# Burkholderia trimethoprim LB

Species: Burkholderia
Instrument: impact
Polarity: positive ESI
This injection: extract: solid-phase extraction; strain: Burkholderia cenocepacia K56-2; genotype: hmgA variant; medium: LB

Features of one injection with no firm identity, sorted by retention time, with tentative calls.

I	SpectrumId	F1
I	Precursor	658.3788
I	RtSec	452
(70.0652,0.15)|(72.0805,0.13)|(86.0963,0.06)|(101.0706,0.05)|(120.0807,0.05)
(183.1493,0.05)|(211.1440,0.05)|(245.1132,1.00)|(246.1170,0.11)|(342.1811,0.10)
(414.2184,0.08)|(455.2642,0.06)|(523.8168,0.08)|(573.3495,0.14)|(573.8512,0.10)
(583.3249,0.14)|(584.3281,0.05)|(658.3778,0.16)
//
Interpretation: Fragments with one fitting formula: 120.0807 C8H10N+, 86.0963 C5H12N+, 72.0805 C4H10N+, 70.0652 C4H8N+. Possible markers: 70.0652 (proline immonium).

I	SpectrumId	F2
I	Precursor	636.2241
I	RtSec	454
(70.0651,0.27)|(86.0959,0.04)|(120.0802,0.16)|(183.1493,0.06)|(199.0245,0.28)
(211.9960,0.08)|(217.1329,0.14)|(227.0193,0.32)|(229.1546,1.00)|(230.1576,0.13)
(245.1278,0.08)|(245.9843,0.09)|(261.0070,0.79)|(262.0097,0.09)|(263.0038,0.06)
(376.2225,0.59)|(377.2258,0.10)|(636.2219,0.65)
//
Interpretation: Fragments with one fitting formula: 120.0802 C8H10N+, 70.0651 C4H8N+. Possible markers: 120.0802 (phenylalanine immonium), 70.0651 (proline immonium).

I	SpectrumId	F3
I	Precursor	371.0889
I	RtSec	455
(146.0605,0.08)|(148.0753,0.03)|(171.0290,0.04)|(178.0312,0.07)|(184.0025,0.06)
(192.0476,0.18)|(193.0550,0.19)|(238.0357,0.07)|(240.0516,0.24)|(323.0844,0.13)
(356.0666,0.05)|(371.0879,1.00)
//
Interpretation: Losses from the precursor: CH4S to 323.0844. Fragments with one fitting formula: 171.0290 C7H7O5+.

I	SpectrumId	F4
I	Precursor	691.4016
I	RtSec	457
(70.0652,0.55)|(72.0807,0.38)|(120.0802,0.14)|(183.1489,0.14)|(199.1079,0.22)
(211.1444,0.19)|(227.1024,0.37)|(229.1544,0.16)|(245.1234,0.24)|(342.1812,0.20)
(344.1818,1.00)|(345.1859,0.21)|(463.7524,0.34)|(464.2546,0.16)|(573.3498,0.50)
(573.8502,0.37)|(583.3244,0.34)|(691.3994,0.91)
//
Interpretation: Fragments with one fitting formula: 120.0802 C8H10N+, 72.0807 C4H10N+, 70.0652 C4H8N+. Possible markers: 70.0652 (proline immonium).

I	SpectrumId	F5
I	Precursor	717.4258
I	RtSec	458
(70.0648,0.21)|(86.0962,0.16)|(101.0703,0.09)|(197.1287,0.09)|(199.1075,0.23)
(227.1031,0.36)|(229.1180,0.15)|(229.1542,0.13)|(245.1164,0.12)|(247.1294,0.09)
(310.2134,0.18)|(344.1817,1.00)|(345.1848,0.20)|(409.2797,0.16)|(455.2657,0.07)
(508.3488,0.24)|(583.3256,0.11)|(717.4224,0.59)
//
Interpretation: Fragments with one fitting formula: 86.0962 C5H12N+, 70.0648 C4H8N+. Possible markers: 86.0962 (leucine or isoleucine immonium), 70.0648 (proline immonium).

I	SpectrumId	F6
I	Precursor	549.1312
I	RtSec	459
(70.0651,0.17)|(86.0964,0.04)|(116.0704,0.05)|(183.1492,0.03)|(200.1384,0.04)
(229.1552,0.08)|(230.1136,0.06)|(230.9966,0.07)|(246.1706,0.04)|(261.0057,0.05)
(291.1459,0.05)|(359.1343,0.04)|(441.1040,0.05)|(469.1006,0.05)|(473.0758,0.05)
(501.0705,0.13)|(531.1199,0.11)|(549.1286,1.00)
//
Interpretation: Losses from the precursor: H2O to 531.1199. Fragments with one fitting formula: 116.0704 C5H10NO2+, 86.0964 C5H12N+, 70.0651 C4H8N+. Possible markers: 86.0964 (leucine or isoleucine immonium), 70.0651 (proline immonium).

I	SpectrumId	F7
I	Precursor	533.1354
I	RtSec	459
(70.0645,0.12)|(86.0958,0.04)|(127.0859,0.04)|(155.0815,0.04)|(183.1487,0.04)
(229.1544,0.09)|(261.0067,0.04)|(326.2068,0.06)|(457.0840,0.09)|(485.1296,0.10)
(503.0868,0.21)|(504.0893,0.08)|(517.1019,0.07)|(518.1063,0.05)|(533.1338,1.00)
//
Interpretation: Losses from the precursor: CH4S to 485.1296. Fragments with one fitting formula: 155.0815 C7H11N2O2+, 86.0958 C5H12N+, 70.0645 C4H8N+. Possible markers: 86.0958 (leucine or isoleucine immonium), 70.0645 (proline immonium).

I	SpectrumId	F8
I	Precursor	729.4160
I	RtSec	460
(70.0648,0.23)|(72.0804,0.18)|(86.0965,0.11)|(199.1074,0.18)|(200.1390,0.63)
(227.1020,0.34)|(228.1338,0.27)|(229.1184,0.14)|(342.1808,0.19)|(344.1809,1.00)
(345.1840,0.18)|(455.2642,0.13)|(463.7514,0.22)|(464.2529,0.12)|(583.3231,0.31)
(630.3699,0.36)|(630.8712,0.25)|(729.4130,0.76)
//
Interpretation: Fragments with one fitting formula: 86.0965 C5H12N+, 72.0804 C4H10N+, 70.0648 C4H8N+. Possible markers: 70.0648 (proline immonium).

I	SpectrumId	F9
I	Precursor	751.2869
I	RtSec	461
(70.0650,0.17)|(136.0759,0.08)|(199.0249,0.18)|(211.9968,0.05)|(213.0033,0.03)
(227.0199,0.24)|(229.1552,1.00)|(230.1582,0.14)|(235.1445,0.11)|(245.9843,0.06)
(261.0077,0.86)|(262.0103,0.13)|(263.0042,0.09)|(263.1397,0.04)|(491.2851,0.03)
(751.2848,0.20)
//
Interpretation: Fragments with one fitting formula: 136.0759 C8H10NO+, 70.0650 C4H8N+. Possible markers: 70.0650 (proline immonium).

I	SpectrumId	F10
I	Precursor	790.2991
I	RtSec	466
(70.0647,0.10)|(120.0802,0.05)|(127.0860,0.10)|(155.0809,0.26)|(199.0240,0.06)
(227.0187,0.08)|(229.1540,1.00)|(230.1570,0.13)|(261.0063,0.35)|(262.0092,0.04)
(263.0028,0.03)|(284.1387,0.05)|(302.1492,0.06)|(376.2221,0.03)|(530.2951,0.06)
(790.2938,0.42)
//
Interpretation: Fragments with one fitting formula: 127.0860 C6H11N2O+, 70.0647 C4H8N+.

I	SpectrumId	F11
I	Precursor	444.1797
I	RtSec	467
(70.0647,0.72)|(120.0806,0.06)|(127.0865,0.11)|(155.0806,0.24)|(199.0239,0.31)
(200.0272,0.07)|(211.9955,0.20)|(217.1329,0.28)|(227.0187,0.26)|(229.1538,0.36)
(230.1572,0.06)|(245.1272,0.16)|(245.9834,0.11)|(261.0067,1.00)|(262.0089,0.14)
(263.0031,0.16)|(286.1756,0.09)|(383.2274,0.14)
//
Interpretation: Fragments with one fitting formula: 127.0865 C6H11N2O+, 120.0806 C8H10N+, 70.0647 C4H8N+. Possible markers: 70.0647 (proline immonium).

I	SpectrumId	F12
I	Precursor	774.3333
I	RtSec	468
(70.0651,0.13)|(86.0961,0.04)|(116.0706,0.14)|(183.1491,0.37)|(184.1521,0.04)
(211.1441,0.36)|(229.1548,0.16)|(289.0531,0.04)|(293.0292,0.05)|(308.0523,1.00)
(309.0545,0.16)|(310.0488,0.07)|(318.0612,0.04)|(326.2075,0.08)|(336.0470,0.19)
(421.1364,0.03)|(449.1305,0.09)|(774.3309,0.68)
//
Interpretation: Fragments with one fitting formula: 116.0706 C5H10NO2+, 70.0651 C4H8N+.

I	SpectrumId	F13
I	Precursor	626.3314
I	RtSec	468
(70.0651,0.22) C4H8N+|(116.0705,0.18) C5H10NO2+|(183.1490,0.61)|(184.1523,0.05)|(188.0455,0.16) C9H6N3O2+
(206.0566,0.09) C9H8N3O3+|(211.1439,0.31) C11H19N2O2+|(229.1546,0.12) C11H21N2O3+|(273.1349,1.00) C14H17N4O2+|(274.1375,0.14)
(301.1303,0.29)|(302.1314,0.05)|(326.2072,0.53) C16H28N3O4+|(327.2101,0.10)|(398.1823,0.18) C20H24N5O4+
(511.2661,0.33) C26H35N6O5+|(512.2706,0.10)|(626.3293,0.17) C31H44N7O7+ (precursor)
//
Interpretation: Ion C31H44N7O7+, likely [M+H]+ of C31H43N7O7; structure open. Confidence 0.75.

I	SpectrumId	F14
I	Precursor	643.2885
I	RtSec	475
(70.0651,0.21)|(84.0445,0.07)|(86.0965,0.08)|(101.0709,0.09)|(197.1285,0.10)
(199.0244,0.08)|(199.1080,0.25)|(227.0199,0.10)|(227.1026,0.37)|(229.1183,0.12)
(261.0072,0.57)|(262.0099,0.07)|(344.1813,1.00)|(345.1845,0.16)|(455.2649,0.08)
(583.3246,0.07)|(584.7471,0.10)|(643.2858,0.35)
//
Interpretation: Fragments with one fitting formula: 101.0709 C4H9N2O+, 86.0965 C5H12N+, 84.0445 C4H6NO+, 70.0651 C4H8N+. Possible markers: 70.0651 (proline immonium).

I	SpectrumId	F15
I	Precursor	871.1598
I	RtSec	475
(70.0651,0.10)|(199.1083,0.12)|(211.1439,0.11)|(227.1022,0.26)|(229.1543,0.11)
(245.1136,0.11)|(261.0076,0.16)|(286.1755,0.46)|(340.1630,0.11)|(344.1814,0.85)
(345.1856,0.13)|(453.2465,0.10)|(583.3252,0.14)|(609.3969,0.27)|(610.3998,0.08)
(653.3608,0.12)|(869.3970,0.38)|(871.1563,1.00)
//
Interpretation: Fragments with one fitting formula: 70.0651 C4H8N+.
